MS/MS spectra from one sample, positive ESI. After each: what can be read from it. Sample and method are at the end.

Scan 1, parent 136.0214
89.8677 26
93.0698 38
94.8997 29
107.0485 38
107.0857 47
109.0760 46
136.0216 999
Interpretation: Likely inorganic or metal-containing ion. A better scan would help confirm this. Estimated probability 0.74. Observed at 8.1 min.

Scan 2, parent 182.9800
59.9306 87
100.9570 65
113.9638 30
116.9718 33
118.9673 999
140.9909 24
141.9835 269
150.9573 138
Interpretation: Likely inorganic or metal-containing ion. Estimated probability 0.80. Observed at 8.2 min.

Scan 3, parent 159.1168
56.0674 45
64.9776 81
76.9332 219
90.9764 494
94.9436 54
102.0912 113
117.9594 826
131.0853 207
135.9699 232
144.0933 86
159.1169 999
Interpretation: The ion is C12H15+. A better scan would help confirm this. Much of the strong signal is not assigned to this ion. Observed at 8.1 min.

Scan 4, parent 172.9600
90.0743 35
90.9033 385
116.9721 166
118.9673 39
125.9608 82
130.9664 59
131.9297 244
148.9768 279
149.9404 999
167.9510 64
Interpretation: Likely inorganic or metal-containing ion. Estimated probability 0.80. Observed at 8.1 min.

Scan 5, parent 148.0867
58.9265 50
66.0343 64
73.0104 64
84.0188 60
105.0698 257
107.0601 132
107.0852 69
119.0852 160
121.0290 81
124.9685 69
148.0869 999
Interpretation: Best ion formula, uncertain: C8H10N3+. Observed at 8.1 min.

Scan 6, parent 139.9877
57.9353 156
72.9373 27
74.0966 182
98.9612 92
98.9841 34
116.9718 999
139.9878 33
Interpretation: Likely inorganic or metal-containing ion. Estimated probability 0.80. Observed at 8.0 min.

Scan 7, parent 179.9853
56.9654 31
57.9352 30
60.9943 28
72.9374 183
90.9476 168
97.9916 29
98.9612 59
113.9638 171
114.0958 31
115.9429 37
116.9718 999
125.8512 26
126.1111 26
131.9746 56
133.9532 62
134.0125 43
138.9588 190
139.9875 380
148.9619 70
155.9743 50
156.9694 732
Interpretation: Reads as iron adduct ion (FeC5H6N3O+). Estimated probability 0.97. Observed at 8.0 min.

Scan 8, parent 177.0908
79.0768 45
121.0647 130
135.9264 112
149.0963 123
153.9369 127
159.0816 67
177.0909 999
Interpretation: The ion is C11H13O2+. Observed at 8.2 min.

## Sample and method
Organism or sample type: Mus musculus
Instrument: Q Exactive
Study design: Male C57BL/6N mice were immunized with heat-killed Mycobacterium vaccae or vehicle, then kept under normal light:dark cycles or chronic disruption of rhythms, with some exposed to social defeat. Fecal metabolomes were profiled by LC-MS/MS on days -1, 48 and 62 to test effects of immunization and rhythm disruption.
Sample metadata: method: C18 reverse phase, positive mode, Q Exactive; strain: C57BL/6N; material: feces; latitude and longitude as deposited: 40.10 N, 107.25 W; time: day -1; social defeat: SD; setting: chronic disruption of rhythms; treatment: heat-killed Mycobacterium vaccae immunization (vs vehicle)
Project: ONR Primary - Stool
Tags: GNPS, stool, sleep, metabolomics
Accession: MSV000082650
